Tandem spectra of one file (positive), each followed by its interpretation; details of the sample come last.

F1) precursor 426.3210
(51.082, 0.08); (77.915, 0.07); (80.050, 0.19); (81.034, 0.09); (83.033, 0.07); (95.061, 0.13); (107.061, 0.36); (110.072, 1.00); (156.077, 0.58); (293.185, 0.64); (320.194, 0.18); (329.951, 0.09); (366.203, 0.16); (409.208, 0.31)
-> [M+NH4]+ of C24H40O5; best candidate, uncertain: cholic acid, CC(CCC(=O)O)C1CCC2C3C(O)CC4CC(O)CCC4(C)C3CC(O)C12C. Observed at 1.9 min.

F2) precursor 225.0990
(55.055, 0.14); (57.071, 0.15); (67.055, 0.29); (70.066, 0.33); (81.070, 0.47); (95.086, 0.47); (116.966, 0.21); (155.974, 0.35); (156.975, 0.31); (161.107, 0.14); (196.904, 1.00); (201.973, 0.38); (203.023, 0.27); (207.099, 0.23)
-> Small ions: 95.086 C7H11+, 81.070 C6H9+, 70.066 C4H8N+, 67.055 C5H7+, 57.071 C4H9+, 55.055 C4H7+. No confident formula. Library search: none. Observed at 1.9 min.

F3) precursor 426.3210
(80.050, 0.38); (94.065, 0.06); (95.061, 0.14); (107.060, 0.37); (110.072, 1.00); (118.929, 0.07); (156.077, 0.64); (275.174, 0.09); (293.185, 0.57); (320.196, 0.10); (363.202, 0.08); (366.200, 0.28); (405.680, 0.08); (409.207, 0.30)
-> Best ion formula, uncertain: C24H44NO5+. Observed at 1.9 min.

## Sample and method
Organism or sample type: Papio
MS platform: Q Exactive
Preparation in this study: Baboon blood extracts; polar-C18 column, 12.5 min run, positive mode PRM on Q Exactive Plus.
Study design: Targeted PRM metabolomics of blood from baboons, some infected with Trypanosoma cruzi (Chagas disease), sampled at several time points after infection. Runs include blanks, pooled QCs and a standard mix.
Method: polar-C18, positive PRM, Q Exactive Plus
Material: blood
Dataset: Massive UTEP BB Pos PRM 04192019
